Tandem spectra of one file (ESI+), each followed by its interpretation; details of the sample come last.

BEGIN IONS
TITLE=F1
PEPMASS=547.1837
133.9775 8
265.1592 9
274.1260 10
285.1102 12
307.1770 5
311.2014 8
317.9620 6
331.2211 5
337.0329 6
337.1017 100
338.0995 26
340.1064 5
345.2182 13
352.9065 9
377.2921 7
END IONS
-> Tentative formulas, best first: C25H31N4O8S+, score 0.12. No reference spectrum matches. Eluted at 508 s.

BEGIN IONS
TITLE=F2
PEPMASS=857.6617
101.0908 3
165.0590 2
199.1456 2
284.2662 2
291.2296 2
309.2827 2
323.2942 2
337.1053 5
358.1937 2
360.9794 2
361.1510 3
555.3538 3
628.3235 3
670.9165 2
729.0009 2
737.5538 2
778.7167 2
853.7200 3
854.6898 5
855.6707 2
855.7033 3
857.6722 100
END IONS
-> Tentative composition C44H93N2O13+. Another ion of the same compound would help confirm this. Eluted at 542 s.

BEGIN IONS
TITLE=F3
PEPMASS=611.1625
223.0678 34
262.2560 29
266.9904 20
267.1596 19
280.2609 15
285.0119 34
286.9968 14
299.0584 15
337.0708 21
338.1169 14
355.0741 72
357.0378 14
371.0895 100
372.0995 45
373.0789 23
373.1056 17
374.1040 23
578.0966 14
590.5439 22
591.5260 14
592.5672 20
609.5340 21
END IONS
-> Tentative composition C27H31O16+. Another ion of the same compound would help confirm this. Some main peaks are unassigned, so the spectrum may be mixed. Eluted at 493 s.

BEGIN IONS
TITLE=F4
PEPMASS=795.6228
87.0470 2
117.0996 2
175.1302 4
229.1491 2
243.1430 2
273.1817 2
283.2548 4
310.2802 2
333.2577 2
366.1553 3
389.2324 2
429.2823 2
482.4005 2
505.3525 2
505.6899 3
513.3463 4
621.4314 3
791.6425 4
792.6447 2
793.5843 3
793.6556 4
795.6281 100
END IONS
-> Tentative composition C45H88NaO9+. Another ion of the same compound would help confirm this. Eluted at 562 s.

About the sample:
MS platform: maXis
Sample: run type: blank; method: reverse phase C18, positive ESI, maXis II
Dataset: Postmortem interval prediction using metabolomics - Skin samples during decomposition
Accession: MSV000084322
